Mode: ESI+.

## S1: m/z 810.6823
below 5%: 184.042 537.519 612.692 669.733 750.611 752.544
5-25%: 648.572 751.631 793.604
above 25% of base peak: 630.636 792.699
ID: Tentative composition C48H92NO8+. This scan alone may not settle the call. Some main peaks are unassigned, so the spectrum may be mixed. Observed at 23.6 min.

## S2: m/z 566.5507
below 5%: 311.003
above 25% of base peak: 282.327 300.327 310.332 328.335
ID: Tentative composition C36H72NO3+. Observed at 23.4 min.

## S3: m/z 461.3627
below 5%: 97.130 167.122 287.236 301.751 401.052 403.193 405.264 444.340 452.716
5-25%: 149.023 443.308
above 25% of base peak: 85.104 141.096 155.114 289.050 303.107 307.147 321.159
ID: Composition C29H49O4+; not identified further. This scan alone may not settle the call. Some main peaks are unassigned, so the spectrum may be mixed. Observed at 23.0 min.

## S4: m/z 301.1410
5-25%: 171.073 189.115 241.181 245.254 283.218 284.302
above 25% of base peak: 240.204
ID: Composition C16H22NaO4+; not identified further. This ion alone may not settle the call. Observed at 23.0 min.

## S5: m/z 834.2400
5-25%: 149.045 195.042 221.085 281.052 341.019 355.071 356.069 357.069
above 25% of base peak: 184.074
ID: Reads as siloxane background ion. This scan alone may not settle the call. Estimated probability 0.93. Observed at 23.6 min.

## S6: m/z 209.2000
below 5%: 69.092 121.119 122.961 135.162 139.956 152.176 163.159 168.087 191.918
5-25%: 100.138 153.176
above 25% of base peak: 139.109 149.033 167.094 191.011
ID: Reads as siloxane background ion. This scan alone may not settle the call. Estimated probability 0.93. Observed at 23.0 min.

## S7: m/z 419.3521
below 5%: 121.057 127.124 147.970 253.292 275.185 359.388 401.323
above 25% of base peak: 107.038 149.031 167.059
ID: Tentative composition C27H47O3+. This scan alone may not settle the call. Some main peaks are unassigned, so the spectrum may be mixed. Observed at 23.3 min.

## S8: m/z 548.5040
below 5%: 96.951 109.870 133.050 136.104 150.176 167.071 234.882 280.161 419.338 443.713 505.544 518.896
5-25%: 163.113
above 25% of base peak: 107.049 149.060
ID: Likely Irganox 1076, CCCCCCCCCCCCCCCCCCOC(=O)CCc1cc(C(C)(C)C)c(O)c(C(C)(C)C)c1 or a close isomer (C35H62O3, [M+NH4]+). Estimated probability 0.79. Observed at 23.5 min.
Chance of each structure for C35H62O3 [M+NH4]+: Irganox 1076, CCCCCCCCCCCCCCCCCCOC(=O)CCc1cc(C(C)(C)C)c(O)c(C(C)(C)C)c1, p=0.79; not listed, p=0.21
Fragment ions: 107.049: C7H7O+; 149.060: C9H9O2+; 163.113: C11H15O+

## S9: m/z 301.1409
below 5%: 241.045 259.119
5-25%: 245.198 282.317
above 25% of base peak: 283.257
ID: Tentative composition C16H22NaO4+. Observed at 23.5 min.

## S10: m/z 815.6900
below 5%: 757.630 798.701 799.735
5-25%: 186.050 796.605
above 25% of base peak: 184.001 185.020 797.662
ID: Tentative composition C47H94N2O6P+. The selected precursor is its M+2 isotope peak. Estimated probability 0.52. Observed at 23.3 min.

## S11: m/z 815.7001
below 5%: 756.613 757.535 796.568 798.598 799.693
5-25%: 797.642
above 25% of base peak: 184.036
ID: Tentative composition C47H96N2O6P+. Observed at 23.5 min.

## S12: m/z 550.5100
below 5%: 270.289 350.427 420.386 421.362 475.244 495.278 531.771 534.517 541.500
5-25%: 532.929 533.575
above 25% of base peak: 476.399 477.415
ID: Tentative composition C35H66NO3+. The selected precursor is its M+2 isotope peak. Observed at 23.4 min.

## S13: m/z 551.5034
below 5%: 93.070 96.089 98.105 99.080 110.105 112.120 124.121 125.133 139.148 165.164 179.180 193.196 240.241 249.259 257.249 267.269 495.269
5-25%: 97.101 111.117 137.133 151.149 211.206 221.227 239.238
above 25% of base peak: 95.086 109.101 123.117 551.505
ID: Composition C35H67O4+; not identified further. Estimated probability 1.00. Observed at 23.1 min.
Fragment ions: 95.086: C7H11+; 97.101: C7H13+; 109.101: C8H13+; 111.117: C8H15+; 123.117: C9H15+; 125.133: C9H17+; 137.133: C10H17+; 151.149: C11H19+; 165.164: C12H21+; 211.206: C14H27O+; 221.227: C16H29+; 239.238: C16H31O+; 551.505: C35H67O4+ precursor

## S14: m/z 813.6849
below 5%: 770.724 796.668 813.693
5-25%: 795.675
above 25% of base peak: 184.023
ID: Tentative composition C47H94N2O6P+. This ion alone may not settle the call. Observed at 23.4 min.

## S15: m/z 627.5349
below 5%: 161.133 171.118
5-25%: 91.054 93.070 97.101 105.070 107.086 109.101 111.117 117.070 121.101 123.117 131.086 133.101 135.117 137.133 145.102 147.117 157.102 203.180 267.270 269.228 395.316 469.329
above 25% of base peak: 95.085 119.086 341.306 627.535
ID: Tentative composition C41H71O4+. Observed at 22.9 min.
Fragment ions: 91.054: C7H7+; 93.070: C7H9+; 95.085: C7H11+; 97.101: C7H13+; 105.070: C8H9+; 107.086: C8H11+; 109.101: C8H13+; 111.117: C8H15+; 117.070: C9H9+; 119.086: C9H11+; 121.101: C9H13+; 123.117: C9H15+; 131.086: C10H11+; 133.101: C10H13+; 135.117: C10H15+; 137.133: C10H17+; 145.102: C11H13+; 147.117: C11H15+; 157.102: C12H13+; 161.133: C12H17+; 171.118: C13H15+; 203.180: C15H23+; 267.270: C18H35O+; 269.228: C20H29+; 341.306: C21H41O3+; 395.316: C24H43O4+; 627.535: C41H71O4+ precursor

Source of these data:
Organism: Homo sapiens
Instrument: LTQ Velos ETD
Sample metadata: material: cerebrospinal fluid; method: LC-MS/MS lipidomics, positive mode; clinical group: reference population, no known metabolic disease
Study: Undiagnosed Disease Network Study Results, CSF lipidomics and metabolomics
